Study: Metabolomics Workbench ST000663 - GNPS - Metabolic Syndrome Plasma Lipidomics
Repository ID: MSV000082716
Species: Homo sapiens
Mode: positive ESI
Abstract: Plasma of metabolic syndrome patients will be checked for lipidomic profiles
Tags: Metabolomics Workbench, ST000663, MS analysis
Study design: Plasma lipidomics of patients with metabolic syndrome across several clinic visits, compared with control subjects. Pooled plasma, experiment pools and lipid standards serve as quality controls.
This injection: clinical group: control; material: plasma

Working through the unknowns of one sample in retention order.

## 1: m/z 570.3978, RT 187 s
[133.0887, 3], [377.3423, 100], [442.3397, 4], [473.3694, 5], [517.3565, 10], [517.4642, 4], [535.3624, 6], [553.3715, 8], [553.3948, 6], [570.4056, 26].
Tentatively CCCCCCCCCCCCCCCCCCCc1cc(O)cc(OC2OC(C(=O)O)C(O)C(O)C2O)c1 or a related isomer (C31H52O8, [M+NH4]+).
Peaks:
- 377.3423: C25H45O2+ (loss of C6H11NO6)
- 517.3565: C31H49O6+ (loss of 2 H2O + NH3)
- 535.3624: C31H51O7+ (loss of H2O + NH3)
- 553.3715: C31H53O8+ (loss of NH3)
- 570.4056: C31H56NO8+ (precursor)
Ranked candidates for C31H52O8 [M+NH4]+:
- CCCCCCCCCCCCCCCCCCCc1cc(O)cc(OC2OC(C(=O)O)C(O)C(O)C2O)c1, p=67%
- something else, p=33%

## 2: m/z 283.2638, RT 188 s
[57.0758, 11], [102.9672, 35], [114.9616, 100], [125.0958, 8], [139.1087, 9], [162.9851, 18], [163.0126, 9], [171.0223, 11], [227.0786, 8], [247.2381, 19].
Ion formula probably C18H35O2+. Much of the strong signal is not assigned to this ion.

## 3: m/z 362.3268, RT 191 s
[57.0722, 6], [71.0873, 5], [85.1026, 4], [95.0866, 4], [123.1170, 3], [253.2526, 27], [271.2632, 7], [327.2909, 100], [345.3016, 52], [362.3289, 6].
Probably MG 17:0, C20H40O4, as [M+NH4]+.
Peaks:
- 95.0866: C7H11+
- 253.2526: C17H33O+ (loss of C3H11NO3)
- 271.2632: C17H35O2+ (loss of C3H9NO2)
- 327.2909: C20H39O3+ (loss of H2O + NH3)
- 345.3016: C20H41O4+ (loss of NH3)
- 362.3289: C20H44NO4+ (precursor)

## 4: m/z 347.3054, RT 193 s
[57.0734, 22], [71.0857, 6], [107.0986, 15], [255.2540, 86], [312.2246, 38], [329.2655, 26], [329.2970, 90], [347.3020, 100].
Losses from the precursor: H2O to 329.2970. Low-mass fragments fit 71.0857 C5H11+.

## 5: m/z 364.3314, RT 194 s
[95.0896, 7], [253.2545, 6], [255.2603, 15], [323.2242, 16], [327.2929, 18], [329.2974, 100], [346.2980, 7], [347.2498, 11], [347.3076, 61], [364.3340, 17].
Losses from the precursor: NH3 to 347.3076. Tentative formulas, best first: C22H42N3O+ (score 0.94, explains 39%). The first would be C22H41N3O as [M+H]+. Under C22H42N3O+: peaks explained: 347.3076 C22H39N2O+, 329.2974 C22H37N2+, 253.2545 C17H33O+.

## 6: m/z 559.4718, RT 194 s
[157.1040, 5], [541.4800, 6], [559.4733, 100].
Ion formula probably C36H63O4+. A better scan would help confirm this.

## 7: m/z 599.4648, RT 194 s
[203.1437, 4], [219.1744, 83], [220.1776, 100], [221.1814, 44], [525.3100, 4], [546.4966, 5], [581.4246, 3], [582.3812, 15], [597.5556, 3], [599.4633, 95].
Ion formula probably C36H64NaO5+. This ion alone may not settle the call.

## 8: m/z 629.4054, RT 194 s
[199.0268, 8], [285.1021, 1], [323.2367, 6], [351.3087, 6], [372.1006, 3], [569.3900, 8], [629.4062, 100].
Ion formula probably C35H58NaO8+. This ion alone may not settle the call.

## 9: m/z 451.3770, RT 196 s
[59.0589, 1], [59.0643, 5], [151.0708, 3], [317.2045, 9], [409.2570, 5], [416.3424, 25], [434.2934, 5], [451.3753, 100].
Ion formula probably C26H52NaO4+. This ion alone may not settle the call.

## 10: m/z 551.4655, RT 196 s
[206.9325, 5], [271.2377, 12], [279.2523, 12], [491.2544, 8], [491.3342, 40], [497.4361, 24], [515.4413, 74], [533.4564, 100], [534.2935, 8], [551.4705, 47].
Ion formula probably C34H63O5+. A better scan would help confirm this.

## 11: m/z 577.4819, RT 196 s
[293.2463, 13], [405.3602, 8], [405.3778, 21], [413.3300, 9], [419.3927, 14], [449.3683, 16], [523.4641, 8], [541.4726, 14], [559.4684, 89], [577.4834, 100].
Ion formula probably C36H65O5+.
Peaks:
- 293.2463: C19H33O2+
- 405.3602: C23H49O5+ (loss of C13H16)
- 559.4684: C36H63O4+ (loss of H2O)
- 577.4834: C36H65O5+ (precursor)

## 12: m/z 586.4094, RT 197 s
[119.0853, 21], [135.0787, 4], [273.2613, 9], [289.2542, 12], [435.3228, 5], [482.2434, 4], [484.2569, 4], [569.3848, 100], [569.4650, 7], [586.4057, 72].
Losses from the precursor: NH3 to 569.3848. Low-mass fragments fit 119.0853 C9H11+.

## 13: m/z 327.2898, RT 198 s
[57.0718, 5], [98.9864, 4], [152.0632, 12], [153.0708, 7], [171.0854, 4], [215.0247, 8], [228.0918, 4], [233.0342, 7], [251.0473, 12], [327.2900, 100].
Ion formula probably C20H39O3+. A better scan would help confirm this.

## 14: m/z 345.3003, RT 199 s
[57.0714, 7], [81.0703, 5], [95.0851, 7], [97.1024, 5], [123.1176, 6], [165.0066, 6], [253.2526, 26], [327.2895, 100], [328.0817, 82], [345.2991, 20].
C20H41O4+; most likely C20H40O4 as [M+H]+. No structure assigned. Class: Glycerolipids. A better scan would help confirm this.
Peaks:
- 81.0703: C6H9+
- 95.0851: C7H11+
- 97.1024: C7H13+
- 123.1176: C9H15+
- 253.2526: C17H33O+ (loss of C3H8O3)
- 327.2895: C20H39O3+ (loss of H2O)
- 345.2991: C20H41O4+ (precursor)

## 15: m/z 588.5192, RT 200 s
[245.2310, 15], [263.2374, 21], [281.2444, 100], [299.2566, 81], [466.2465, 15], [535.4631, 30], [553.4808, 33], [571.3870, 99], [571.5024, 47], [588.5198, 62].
The ion is C34H70NO6+. A better scan would help confirm this.

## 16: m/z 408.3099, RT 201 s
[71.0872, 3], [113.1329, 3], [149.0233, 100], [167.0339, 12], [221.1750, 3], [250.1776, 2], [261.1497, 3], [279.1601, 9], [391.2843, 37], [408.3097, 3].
C24H42NO4+; most likely C24H38O4 as [M+NH4]+. No structure assigned. Class: Benzene and substituted derivatives.
Peaks:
- 149.0233: C8H5O3+
- 167.0339: C8H7O4+
- 279.1601: C16H23O4+ (loss of C8H19N)
- 391.2843: C24H39O4+ (loss of NH3)
- 408.3097: C24H42NO4+ (precursor)
Ranked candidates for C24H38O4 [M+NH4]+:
- Bis(2-ethylhexyl) terephthalate, CCCCC(CC)COC(=O)c1ccc(C(=O)OCC(CC)CCCC)cc1, p=30%
- bis(2-ethylhexyl) benzene-1,3-dicarboxylate, CCCCC(CC)COC(=O)c1cccc(C(=O)OCC(CC)CCCC)c1, p=9%
- dioctyl benzene-1,4-dicarboxylate, CCCCCCCCOC(=O)c1ccc(C(=O)OCCCCCCCC)cc1, p=6%
- bis(6-methylheptyl) benzene-1,3-dicarboxylate, CC(C)CCCCCOC(=O)c1cccc(C(=O)OCCCCCC(C)C)c1, p=4%
- dioctyl benzene-1,3-dicarboxylate, CCCCCCCCOC(=O)c1cccc(C(=O)OCCCCCCCC)c1, p=4%
- something else, p=47%

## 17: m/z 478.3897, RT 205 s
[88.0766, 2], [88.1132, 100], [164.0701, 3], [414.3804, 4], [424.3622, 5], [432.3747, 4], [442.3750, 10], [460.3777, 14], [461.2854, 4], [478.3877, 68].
The ion is C29H52NO4+. A better scan would help confirm this.
Peaks:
- 88.1132: C5H14N+
- 460.3777: C29H50NO3+ (loss of H2O)
- 478.3877: C29H52NO4+ (precursor)

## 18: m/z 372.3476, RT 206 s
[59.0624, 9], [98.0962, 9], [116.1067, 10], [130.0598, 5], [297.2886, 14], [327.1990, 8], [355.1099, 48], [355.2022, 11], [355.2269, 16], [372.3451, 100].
Ion formula probably C22H46NO3+. A better scan would help confirm this.

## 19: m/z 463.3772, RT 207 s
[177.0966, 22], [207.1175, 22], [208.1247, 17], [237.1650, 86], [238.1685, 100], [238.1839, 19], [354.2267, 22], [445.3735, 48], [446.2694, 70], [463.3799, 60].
Ion formula probably C29H51O4+. A better scan would help confirm this. Much of the strong signal is not assigned to this ion.

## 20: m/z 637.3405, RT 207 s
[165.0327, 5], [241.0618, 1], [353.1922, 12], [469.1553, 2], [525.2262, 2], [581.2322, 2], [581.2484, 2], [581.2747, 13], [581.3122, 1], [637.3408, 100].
Tentative formulas, best first: C28H54NaO14+ (score 0.14, explains 64%).

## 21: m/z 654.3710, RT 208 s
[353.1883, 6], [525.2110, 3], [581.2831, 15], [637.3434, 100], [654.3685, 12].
Losses from the precursor: NH3 to 637.3434. Tentative formulas, best first: C48H48NO+ (score 0.13, explains 100%).

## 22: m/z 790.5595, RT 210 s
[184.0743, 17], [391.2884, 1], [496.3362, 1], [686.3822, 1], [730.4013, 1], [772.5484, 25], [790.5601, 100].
Ion formula probably C42H81NO10P+. Class: Glycerophospholipids.
Peaks:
- 184.0743: C5H15NO4P+
- 772.5484: C42H79NO9P+ (loss of H2O)
- 790.5601: C42H81NO10P+ (precursor)

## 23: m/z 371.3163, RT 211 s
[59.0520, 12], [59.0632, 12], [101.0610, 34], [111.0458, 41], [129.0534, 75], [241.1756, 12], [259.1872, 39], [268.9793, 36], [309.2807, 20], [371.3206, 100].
Low-mass fragments fit 101.0610 C5H9O2+.

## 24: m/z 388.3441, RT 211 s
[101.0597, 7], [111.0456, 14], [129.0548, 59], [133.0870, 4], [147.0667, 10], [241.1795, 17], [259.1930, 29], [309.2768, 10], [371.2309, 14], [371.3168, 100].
Losses from the precursor: NH3 to 371.3168. Tentative formulas, best first: C22H46NO4+ (score 0.65, explains 47%). Under C22H46NO4+: main product ions: 371.3168 C22H43O4+, 309.2768 C20H37O2+, 129.0548 C6H9O3+, 101.0597 C5H9O2+.

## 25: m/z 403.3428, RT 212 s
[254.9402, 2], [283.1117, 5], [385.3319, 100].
Ion formula probably C23H47O5+. A better scan would help confirm this.
Peaks:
- 385.3319: C23H45O4+ (loss of H2O)
Ranked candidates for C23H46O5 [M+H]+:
- [2-hydroxy-3-(2-hydroxyethoxy)propyl] octadecanoate, CCCCCCCCCCCCCCCCCC(=O)OCC(O)COCCO, p=8%
- 1,2,3,5-tetrahydroxytricosan-4-one, CCCCCCCCCCCCCCCCCCC(O)C(=O)C(O)C(O)CO, p=3%
- something else, p=89%

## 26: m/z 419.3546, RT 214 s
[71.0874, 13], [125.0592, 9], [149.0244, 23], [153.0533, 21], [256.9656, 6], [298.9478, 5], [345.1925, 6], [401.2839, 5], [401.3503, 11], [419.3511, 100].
Ion formula probably C27H47O3+. A better scan would help confirm this.

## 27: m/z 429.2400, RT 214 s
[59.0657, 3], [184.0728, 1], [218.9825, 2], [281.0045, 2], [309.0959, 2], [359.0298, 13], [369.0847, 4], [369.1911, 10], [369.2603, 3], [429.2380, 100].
The ion is C24H38KO4+. This ion alone may not settle the call.

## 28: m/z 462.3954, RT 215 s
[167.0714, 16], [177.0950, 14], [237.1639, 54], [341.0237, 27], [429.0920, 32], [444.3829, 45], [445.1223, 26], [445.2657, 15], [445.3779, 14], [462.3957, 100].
Ion formula probably C29H52NO3+. A better scan would help confirm this.

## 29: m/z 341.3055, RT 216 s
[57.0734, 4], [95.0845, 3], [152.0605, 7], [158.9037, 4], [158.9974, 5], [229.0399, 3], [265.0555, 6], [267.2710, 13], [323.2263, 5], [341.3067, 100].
Ion formula probably C21H41O3+. A better scan would help confirm this.

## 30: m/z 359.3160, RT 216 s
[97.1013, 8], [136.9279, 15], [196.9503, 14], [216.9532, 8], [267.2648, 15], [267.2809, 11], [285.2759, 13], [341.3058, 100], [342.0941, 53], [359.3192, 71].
Losses from the precursor: H2O to 341.3058. Low-mass fragments fit 97.1013 C7H13+.
